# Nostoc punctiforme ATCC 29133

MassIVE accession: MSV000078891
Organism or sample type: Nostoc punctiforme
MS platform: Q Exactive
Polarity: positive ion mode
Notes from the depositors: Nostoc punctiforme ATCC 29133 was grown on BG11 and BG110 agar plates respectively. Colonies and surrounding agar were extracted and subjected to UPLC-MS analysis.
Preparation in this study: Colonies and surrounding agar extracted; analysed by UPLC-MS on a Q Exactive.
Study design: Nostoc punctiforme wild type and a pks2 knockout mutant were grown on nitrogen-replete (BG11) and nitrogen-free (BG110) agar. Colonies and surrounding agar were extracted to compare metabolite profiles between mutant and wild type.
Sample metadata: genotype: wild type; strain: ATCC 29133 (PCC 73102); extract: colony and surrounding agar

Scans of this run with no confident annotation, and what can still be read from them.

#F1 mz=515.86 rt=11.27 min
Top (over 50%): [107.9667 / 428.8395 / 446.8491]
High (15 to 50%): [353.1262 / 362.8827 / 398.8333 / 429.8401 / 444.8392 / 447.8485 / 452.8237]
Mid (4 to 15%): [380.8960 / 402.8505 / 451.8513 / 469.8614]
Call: Likely inorganic or metal-containing ion. Estimated probability 0.80.

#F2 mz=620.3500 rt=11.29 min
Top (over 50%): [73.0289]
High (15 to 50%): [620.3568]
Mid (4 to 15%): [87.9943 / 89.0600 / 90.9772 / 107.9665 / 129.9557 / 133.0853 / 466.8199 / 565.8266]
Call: Fragments with one fitting formula: 89.0600 C4H9O2+, 73.0289 C3H5O2+.

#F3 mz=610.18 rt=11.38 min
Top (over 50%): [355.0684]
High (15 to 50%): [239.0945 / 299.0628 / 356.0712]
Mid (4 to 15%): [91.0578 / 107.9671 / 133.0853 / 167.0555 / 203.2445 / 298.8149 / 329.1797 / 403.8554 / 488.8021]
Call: Likely siloxane background ion. Estimated probability 0.95.

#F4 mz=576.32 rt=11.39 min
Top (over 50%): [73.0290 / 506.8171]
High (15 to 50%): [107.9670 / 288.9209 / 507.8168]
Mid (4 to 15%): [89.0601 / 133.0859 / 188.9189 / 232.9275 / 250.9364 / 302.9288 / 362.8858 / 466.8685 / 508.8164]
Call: Fragments with one fitting formula: 89.0601 C4H9O2+, 73.0290 C3H5O2+.

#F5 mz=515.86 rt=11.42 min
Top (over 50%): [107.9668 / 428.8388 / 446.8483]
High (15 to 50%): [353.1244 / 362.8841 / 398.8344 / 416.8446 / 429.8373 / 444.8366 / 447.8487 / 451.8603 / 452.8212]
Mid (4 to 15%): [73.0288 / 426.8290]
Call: Likely inorganic or metal-containing ion. Estimated probability 0.80.

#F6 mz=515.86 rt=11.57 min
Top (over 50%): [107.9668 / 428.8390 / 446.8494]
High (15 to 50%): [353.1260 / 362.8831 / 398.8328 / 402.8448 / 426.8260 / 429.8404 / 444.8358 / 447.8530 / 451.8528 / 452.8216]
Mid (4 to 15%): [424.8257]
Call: Likely inorganic or metal-containing ion. Estimated probability 0.80.

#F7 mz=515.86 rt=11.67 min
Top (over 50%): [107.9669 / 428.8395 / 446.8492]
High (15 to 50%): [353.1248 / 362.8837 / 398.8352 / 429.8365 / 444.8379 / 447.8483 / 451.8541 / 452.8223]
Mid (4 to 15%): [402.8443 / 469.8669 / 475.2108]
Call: Likely inorganic or metal-containing ion. Estimated probability 0.80.

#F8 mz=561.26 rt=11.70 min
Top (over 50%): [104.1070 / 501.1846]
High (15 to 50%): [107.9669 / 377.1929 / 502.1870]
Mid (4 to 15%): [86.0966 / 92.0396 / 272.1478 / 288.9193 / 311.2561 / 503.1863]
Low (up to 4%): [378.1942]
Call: Fragments with one fitting formula: 104.1070 C5H14NO+, 86.0966 C5H12N+.

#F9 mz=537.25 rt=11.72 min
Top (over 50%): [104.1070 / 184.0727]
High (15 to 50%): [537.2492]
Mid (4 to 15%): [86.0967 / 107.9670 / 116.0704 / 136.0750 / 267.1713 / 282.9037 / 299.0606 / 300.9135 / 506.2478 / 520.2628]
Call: Fragments with one fitting formula: 116.0704 C5H10NO2+, 104.1070 C5H14NO+.

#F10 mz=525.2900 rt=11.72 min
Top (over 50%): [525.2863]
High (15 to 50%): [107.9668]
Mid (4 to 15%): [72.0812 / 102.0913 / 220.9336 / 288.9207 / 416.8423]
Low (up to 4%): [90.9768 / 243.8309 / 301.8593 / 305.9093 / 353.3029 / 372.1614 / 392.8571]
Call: Fragments with one fitting formula: 72.0812 C4H10N+.

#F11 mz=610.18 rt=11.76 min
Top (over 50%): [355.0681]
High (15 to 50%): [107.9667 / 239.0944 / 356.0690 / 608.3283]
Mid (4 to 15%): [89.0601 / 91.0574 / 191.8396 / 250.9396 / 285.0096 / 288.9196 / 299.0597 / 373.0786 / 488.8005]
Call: Likely siloxane background ion. Estimated probability 0.95.

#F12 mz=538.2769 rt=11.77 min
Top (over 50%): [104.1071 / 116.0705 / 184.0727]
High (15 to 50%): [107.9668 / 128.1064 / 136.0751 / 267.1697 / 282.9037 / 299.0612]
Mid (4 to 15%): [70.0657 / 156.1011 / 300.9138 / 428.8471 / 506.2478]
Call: Fragments with one fitting formula: 116.0705 C5H10NO2+, 104.1071 C5H14NO+, 70.0657 C4H8N+.

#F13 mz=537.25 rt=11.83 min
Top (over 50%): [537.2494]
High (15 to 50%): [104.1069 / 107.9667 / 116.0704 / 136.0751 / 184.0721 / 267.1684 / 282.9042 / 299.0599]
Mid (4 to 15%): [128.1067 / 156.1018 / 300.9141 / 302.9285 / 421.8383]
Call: Fragments with one fitting formula: 116.0704 C5H10NO2+, 104.1069 C5H14NO+.

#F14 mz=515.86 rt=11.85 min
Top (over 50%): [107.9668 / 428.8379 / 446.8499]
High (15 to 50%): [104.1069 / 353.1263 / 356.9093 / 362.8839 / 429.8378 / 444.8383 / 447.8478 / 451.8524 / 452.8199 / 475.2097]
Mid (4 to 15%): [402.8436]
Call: Likely inorganic or metal-containing ion. Estimated probability 0.80.

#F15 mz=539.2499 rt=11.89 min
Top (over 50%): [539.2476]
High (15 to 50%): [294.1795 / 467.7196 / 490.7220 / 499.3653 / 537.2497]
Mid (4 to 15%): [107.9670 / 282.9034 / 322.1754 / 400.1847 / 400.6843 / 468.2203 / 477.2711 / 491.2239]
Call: No annotation.
